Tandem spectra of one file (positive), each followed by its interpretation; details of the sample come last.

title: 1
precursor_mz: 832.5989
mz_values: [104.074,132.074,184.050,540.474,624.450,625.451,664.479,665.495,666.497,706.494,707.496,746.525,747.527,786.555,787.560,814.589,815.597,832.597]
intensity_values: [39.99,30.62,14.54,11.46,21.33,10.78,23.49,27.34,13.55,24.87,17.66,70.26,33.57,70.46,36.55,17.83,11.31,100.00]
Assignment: Losses from the precursor: H2O to 814.589, C2H6O to 786.555. No formula scored well. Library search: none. Eluted at 538 s.

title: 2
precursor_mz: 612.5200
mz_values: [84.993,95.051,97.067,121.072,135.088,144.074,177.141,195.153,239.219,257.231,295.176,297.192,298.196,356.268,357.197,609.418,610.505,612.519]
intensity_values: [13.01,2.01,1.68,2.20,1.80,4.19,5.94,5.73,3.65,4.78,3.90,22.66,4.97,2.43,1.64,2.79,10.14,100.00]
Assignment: No formula scored well. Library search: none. Eluted at 539 s.

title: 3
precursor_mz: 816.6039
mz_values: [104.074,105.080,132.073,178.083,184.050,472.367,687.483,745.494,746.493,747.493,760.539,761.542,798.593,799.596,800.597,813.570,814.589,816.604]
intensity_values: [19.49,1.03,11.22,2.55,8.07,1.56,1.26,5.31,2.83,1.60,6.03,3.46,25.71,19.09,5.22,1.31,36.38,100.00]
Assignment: Losses from the precursor: H2O to 798.593, C4H8 to 760.539. No formula scored well. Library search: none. Eluted at 547 s.

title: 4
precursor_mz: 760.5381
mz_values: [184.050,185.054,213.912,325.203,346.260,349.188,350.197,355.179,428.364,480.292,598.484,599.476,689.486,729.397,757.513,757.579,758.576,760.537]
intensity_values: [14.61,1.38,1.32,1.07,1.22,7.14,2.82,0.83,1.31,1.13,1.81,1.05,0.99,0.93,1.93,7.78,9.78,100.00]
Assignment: Losses from the precursor: C6H10O5 to 598.484. No formula scored well. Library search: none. Eluted at 549 s.

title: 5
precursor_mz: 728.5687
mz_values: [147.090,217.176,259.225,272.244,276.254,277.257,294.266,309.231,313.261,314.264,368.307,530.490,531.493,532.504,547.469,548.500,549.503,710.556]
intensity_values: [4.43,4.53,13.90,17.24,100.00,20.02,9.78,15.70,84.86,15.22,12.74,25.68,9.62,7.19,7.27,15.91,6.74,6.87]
assignment: [null,null,null,null,"C15H34NO3+",null,null,"C18H31NO3+•",null,null,"C26H40O+•",null,null,null,null,null,null,"C41H76NO8+ (H2O lost)"]
Assignment: Likely the lipid HexCer 35:2;O3 (C41H77NO9, [M+H]+). Eluted at 554 s.

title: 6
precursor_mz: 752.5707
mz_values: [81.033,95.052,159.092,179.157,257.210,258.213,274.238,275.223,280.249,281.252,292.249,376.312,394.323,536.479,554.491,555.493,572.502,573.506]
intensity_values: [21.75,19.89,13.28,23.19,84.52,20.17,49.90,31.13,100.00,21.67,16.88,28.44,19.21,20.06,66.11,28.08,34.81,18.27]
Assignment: Small ions: 81.033 C5H5O+. No formula scored well. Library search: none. Eluted at 561 s.

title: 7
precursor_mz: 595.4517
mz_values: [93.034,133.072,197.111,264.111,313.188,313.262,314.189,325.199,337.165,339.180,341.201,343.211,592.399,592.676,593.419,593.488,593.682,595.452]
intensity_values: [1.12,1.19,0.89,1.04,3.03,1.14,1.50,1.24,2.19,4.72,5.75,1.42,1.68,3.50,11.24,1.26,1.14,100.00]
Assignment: Small ions: 93.034 C6H5O+. No formula scored well. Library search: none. Eluted at 564 s.

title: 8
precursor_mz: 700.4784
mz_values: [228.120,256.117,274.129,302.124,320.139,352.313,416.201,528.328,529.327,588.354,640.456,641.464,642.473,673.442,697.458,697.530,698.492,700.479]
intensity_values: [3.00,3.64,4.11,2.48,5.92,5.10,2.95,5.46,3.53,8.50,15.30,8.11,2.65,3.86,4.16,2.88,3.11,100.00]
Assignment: Losses from the precursor: C2H4O2 to 640.456. No formula scored well. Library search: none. Eluted at 570 s.

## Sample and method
Species: Sarcophyton glaucum
MS platform: maXis
Study design: Soft coral Sarcophyton colonies were collected at many reef sites and extracted for untargeted LC-MS/MS metabolomics. The design allows comparison of chemistry between two species and between genetic clades of S. glaucum.
Extract: dichloromethane-methanol (1:1)
Method: C18 reverse phase, ESI positive, maXis
Material: soft coral tissue, dried
Latitude and longitude as deposited: 7.08 N, 134.26 E
Genotype: clade D
Title: Sarcophyton coral samples from Palau
Tags: coral
